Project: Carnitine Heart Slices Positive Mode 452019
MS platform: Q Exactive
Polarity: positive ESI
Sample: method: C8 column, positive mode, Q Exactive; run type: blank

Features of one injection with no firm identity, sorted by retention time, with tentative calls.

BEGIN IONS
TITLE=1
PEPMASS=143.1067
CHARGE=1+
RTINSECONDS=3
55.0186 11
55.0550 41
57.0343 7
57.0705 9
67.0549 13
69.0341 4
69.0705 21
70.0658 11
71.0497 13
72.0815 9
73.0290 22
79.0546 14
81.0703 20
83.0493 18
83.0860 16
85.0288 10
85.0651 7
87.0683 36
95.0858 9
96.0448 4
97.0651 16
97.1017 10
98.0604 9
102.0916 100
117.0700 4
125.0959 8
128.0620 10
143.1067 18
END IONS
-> Mass differences fit C2H6O to 97.0651, C2H4O2 to 83.0860. By mass alone: 102.0916 C5H12NO+, 98.0604 C5H8NO+, 97.1017 C7H13+, 97.0651 C6H9O+, 95.0858 C7H11+, 85.0651 C5H9O+, 85.0288 C4H5O2+, 83.0860 C6H11+, 83.0493 C5H7O+, 81.0703 C6H9+, 73.0290 C3H5O2+, 72.0815 C4H10N+, 71.0497 C4H7O+, 70.0658 C4H8N+, 69.0705 C5H9+, 67.0549 C5H7+, 57.0705 C4H9+, 57.0343 C3H5O+, 55.0550 C4H7+, 55.0186 C3H3O+. Formula: undetermined. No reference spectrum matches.

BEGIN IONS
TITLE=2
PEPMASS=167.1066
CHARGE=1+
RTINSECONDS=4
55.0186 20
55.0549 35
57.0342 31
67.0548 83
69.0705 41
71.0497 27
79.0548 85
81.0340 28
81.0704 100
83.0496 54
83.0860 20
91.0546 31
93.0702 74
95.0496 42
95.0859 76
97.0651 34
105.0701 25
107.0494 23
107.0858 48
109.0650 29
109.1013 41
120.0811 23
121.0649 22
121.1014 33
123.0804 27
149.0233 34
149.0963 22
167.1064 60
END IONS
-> Mass differences fit H2O to 149.0963, CH2O2 to 121.1014, C2H6O to 121.0649, C2H4O2 to 107.0858. By mass alone: 121.1014 C9H13+, 120.0811 C8H10N+, 109.1013 C8H13+, 107.0858 C8H11+, 107.0494 C7H7O+, 105.0701 C8H9+, 97.0651 C6H9O+, 95.0859 C7H11+, 95.0496 C6H7O+, 93.0702 C7H9+, 91.0546 C7H7+, 83.0860 C6H11+, 83.0496 C5H7O+, 81.0704 C6H9+, 81.0340 C5H5O+, 79.0548 C6H7+, 71.0497 C4H7O+, 69.0705 C5H9+, 67.0548 C5H7+, 57.0342 C3H5O+, 55.0549 C4H7+, 55.0186 C3H3O+. Possible markers: 120.0811 (phenylalanine immonium), 91.0546 (benzyl or tropylium). Formula: undetermined. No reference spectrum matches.

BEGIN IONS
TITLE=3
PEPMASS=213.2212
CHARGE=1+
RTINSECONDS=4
55.0550 66 C4H7+
57.0706 45 C4H9+
61.0111 20
67.0549 27 C5H7+
69.0705 100 C5H9+
71.0498 9 C4H7O+
71.0861 23 C5H11+
79.0215 8
79.0546 15
81.0704 33 C6H9+
83.0497 9
83.0860 54 C6H11+
85.0652 10 C5H9O+
85.1015 9 C6H13+
88.0761 37
91.0545 8
93.0702 21
95.0859 41 C7H11+
97.0650 12
97.1015 44 C7H13+
107.0859 11
109.1012 15 C8H13+
111.1170 16 C8H15+
121.1015 12
129.0698 10
135.1169 9
177.1636 9
191.1461 11
END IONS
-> C14H29O+; most likely C14H28O as [M+H]+. No structure assigned. Class: Fatty Acyls.

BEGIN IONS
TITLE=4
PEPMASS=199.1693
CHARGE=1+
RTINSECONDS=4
55.0186 9 C3H3O+
55.0550 68 C4H7+
57.0342 11 C3H5O+
57.0706 51 C4H9+
67.0549 37 C5H7+
69.0705 100 C5H9+
71.0497 18 C4H7O+
71.0861 19 C5H11+
74.0970 32
79.0547 29 C6H7+
81.0704 56 C6H9+
83.0494 15 C5H7O+
83.0859 55 C6H11+
85.0289 12 C4H5O2+
85.0653 17 C5H9O+
91.0545 20 C7H7+
93.0703 28 C7H9+
95.0493 10 C6H7O+
95.0859 46 C7H11+
97.0651 17 C6H9O+
97.1015 45 C7H13+
105.0701 15 C8H9+
107.0857 20 C8H11+
109.1014 18 C8H13+
111.1168 13 C8H15+
121.1014 19 C9H13+
143.0855 10
163.1481 12 C12H19+
END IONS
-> C12H23O2+; most likely C12H22O2 as [M+H]+. No structure assigned.

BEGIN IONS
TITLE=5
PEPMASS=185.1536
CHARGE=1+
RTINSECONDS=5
55.0550 74 C4H7+
57.0342 17 C3H5O+
57.0706 32 C4H9+
67.0548 39 C5H7+
69.0704 100 C5H9+
71.0498 22 C4H7O+
71.0859 16 C5H11+
79.0547 25 C6H7+
81.0704 44 C6H9+
83.0497 18 C5H7O+
83.0860 59 C6H11+
84.0450 11
85.0289 15 C4H5O2+
85.0655 14 C5H9O+
88.0220 34
91.0547 11 C7H7+
93.0702 31 C7H9+
95.0858 37 C7H11+
97.0652 15 C6H9O+
97.1014 33 C7H13+
107.0857 25 C8H11+
109.1013 22 C8H13+
111.0805 12 C7H11O+
121.1009 14 C9H13+
126.0549 18
129.0698 11
149.1328 17 C11H17+
185.1534 13 precursor
END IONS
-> C11H21O2+; most likely C11H20O2 as [M+H]+. No structure assigned.

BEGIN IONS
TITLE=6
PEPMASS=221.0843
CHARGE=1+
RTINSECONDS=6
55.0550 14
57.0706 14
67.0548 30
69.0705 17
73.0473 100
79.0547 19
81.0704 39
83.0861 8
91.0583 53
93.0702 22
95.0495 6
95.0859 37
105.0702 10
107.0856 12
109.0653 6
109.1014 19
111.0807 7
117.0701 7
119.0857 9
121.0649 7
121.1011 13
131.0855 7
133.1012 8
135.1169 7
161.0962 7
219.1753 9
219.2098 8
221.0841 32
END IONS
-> By mass alone: 133.1012 C10H13+, 131.0855 C10H11+, 119.0857 C9H11+, 117.0701 C9H9+, 111.0807 C7H11O+, 109.1014 C8H13+, 107.0856 C8H11+, 105.0702 C8H9+, 95.0859 C7H11+, 93.0702 C7H9+, 83.0861 C6H11+, 81.0704 C6H9+, 79.0547 C6H7+, 69.0705 C5H9+, 67.0548 C5H7+, 57.0706 C4H9+, 55.0550 C4H7+. Formula: undetermined. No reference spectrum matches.

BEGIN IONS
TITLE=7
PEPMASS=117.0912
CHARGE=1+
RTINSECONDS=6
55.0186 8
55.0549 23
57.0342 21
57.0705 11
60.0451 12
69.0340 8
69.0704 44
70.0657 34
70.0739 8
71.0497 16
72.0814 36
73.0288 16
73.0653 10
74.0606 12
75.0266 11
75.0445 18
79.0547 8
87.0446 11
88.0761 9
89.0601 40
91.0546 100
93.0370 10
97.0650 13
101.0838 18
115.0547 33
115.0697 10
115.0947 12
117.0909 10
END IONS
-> Mass differences fit C2H4 to 89.0601, C3H6 to 75.0445, C2H6O to 71.0497, C2H4O2 to 57.0705. By mass alone: 89.0601 C4H9O2+, 88.0761 C4H10NO+, 87.0446 C4H7O2+, 75.0445 C3H7O2+, 74.0606 C3H8NO+, 73.0653 C4H9O+, 73.0288 C3H5O2+, 72.0814 C4H10N+, 71.0497 C4H7O+, 70.0657 C4H8N+, 69.0704 C5H9+, 60.0451 C2H6NO+, 57.0705 C4H9+, 57.0342 C3H5O+, 55.0549 C4H7+. Possible markers: 89.0601 (polyethylene glycol unit), 70.0657 (proline immonium). Formula: undetermined. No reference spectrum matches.

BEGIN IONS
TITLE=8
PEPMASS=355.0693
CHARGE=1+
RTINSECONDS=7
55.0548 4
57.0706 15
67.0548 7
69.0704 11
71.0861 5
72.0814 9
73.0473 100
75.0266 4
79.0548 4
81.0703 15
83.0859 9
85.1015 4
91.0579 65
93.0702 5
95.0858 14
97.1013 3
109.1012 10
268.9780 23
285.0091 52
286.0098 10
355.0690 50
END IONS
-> Reads as siloxane background ion.

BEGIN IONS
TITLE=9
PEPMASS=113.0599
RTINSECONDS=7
55.0186 11 C3H3O+
55.0550 18 C4H7+
57.0341 8 C3H5O+
65.0392 4 C5H5+
67.0548 41 C5H7+
68.0502 6
69.0341 87 C4H5O+
69.0704 50 C5H9+
70.0293 8
70.0657 5
71.0497 36 C4H7O+
72.0450 5
73.0473 4
79.0548 22
83.0495 5 C5H7O+
84.0449 4
85.0651 4 C5H9O+
86.0605 20
86.0716 20
93.0703 6
95.0493 14 C6H7O+
95.0858 13
96.0085 5
96.0811 12
97.0651 9
111.0440 6
111.0807 12
113.0599 100 precursor
END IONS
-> Best ion formula, uncertain: C6H9O2+. Possibly formed in the source.

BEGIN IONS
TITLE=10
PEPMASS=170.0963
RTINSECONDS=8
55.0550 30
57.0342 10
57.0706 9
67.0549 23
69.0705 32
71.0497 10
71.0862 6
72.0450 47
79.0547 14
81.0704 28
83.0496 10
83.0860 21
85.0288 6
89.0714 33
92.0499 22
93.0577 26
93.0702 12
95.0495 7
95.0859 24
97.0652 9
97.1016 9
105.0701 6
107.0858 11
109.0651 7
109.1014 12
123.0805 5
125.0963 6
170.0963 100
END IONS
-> Ion formula C12H12N+; adduct and structure open.

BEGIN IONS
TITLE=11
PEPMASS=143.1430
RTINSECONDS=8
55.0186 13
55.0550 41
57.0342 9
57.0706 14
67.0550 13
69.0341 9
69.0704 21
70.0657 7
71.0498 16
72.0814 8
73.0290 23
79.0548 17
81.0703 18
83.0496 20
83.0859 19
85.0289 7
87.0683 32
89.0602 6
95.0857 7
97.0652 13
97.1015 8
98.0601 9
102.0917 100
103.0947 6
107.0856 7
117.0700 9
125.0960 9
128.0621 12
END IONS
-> C9H19O+; most likely C9H18O as [M+H]+. No structure assigned. Much of the strong signal is not assigned to this ion.

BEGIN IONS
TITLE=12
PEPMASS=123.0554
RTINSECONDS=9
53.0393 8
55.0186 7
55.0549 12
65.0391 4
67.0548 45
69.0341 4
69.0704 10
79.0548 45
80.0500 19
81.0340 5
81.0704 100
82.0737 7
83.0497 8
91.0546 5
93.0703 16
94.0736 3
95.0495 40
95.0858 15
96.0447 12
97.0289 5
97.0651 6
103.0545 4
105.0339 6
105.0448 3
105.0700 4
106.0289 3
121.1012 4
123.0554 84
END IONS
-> Ion formula C6H7N2O+; adduct and structure open.

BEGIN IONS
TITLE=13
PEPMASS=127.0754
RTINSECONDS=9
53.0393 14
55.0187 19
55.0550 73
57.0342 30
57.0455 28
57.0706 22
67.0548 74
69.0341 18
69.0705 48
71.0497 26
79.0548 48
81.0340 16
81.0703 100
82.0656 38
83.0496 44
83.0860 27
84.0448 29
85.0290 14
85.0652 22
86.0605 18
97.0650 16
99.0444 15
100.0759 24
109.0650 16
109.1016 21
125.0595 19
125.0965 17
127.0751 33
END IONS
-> Mass differences fit C2H2O to 85.0652, CO2 to 83.0860, CH2O2 to 81.0703, C2H4O2 to 67.0548. By mass alone: 109.0650 C7H9O+, 99.0444 C5H7O2+, 97.0650 C6H9O+, 86.0605 C4H8NO+, 85.0652 C5H9O+, 85.0290 C4H5O2+, 84.0448 C4H6NO+, 83.0860 C6H11+, 83.0496 C5H7O+, 82.0656 C5H8N+, 81.0703 C6H9+, 81.0340 C5H5O+, 79.0548 C6H7+, 71.0497 C4H7O+, 69.0705 C5H9+, 69.0341 C4H5O+, 67.0548 C5H7+, 57.0706 C4H9+, 57.0455 C2H5N2+, 57.0342 C3H5O+, 55.0550 C4H7+, 55.0187 C3H3O+, 53.0393 C4H5+. Possible markers: 84.0448 (glutamate or glutamine fragment). Formula: undetermined. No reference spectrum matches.

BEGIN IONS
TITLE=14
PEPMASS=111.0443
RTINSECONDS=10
53.0393 6 C4H5+
55.0186 14 C3H3O+
55.0550 37 C4H7+
56.0502 4
57.0342 3
65.0392 9 C5H5+
67.0548 100 C5H7+
68.0582 7
69.0341 29 C4H5O+
69.0705 31
70.0294 4
71.0497 13
79.0547 9
81.0340 6 C5H5O+
81.0704 27
82.0657 3
82.0736 3
83.0496 16 C5H7O+
84.0449 3
84.0812 4
91.0546 11
93.0340 5 C6H5O+
93.0702 15
94.0291 4
95.0495 11
109.0650 6
109.1014 35
111.0443 19 precursor
END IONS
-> C6H7O2+; most likely C6H6O2 as [M+H]+. No structure assigned.
Possible structures for C6H6O2 [M+H]+ (probability): Hydroquinone, Oc1ccc(O)cc1: 16% | Catechol, Oc1ccccc1O: 5% | Resorcinol, Oc1cccc(O)c1: 4% | other: 75%

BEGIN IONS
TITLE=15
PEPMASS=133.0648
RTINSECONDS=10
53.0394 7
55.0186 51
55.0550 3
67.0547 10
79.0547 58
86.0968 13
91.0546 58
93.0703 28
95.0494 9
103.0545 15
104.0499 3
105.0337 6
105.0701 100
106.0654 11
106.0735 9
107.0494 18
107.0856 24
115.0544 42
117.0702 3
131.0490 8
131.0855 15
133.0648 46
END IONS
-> Mass differences fit H2O to 115.0544, CO to 105.0701, C2H2O to 91.0546, C6H6 to 55.0186. By mass alone: 115.0544 C9H7+, 105.0701 C8H9+, 103.0545 C8H7+, 93.0703 C7H9+, 91.0546 C7H7+, 86.0968 C5H12N+, 79.0547 C6H7+, 67.0547 C5H7+, 55.0186 C3H3O+, 53.0394 C4H5+. Possible markers: 91.0546 (benzyl or tropylium). Formula: undetermined. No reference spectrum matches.

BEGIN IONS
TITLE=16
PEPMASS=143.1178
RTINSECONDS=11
55.0186 9 C3H3O+
55.0550 43 C4H7+
57.0342 6 C3H5O+
57.0706 9 C4H9+
67.0549 13 C5H7+
69.0342 7 C4H5O+
69.0705 22 C5H9+
70.0657 9 C4H8N+
71.0497 11 C4H7O+
72.0814 8 C4H10N+
73.0289 24
79.0547 13 C6H7+
81.0704 16 C6H9+
83.0495 18 C5H7O+
83.0860 14 C6H11+
84.0448 7 C4H6NO+
85.0289 6
85.0653 6 C5H9O+
87.0683 32
97.0652 14 C6H9O+
97.1016 9
98.0605 8 C5H8NO+
102.0917 100 C5H12NO+
107.0860 7
115.0543 6
117.0701 10
125.0963 8
128.0623 7
END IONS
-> Best ion formula, uncertain: C7H15N2O+.

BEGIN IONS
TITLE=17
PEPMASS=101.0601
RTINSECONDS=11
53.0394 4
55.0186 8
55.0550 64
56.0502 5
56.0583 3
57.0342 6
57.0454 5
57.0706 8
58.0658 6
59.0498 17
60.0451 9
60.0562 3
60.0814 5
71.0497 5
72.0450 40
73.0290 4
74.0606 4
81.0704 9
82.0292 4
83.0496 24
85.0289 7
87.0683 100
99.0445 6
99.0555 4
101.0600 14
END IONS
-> Ion formula C5H9O2+; adduct and structure open. A better scan would help confirm this.

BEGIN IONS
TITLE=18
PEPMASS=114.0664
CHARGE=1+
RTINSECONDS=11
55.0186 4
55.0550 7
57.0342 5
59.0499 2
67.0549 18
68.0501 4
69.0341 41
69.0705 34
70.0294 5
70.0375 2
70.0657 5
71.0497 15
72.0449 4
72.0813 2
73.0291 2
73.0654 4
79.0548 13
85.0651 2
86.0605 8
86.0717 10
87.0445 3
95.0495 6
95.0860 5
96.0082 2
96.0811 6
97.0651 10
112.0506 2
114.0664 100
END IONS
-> C4H8N3O+; most likely C4H7N3O as [M+H]+. No structure assigned.

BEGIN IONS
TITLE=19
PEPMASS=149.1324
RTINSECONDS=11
55.0185 6
55.0549 4
65.0392 64 C5H5+
67.0549 22 C5H7+
79.0548 29 C6H7+
81.0340 10
81.0704 34 C6H9+
91.0546 24 C7H7+
93.0339 16
93.0703 33 C7H9+
95.0496 16
95.0859 22 C7H11+
103.0545 8
105.0702 32 C8H9+
107.0494 9
107.0859 21 C8H11+
109.0651 8
111.0443 12
120.0443 6
121.0285 100
121.0396 32
121.0650 8
121.1011 9 C9H13+
122.0319 6
122.0601 3
123.0804 8
130.0289 11
149.1323 18 precursor
END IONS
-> Ion formula C11H17+; adduct and structure open.
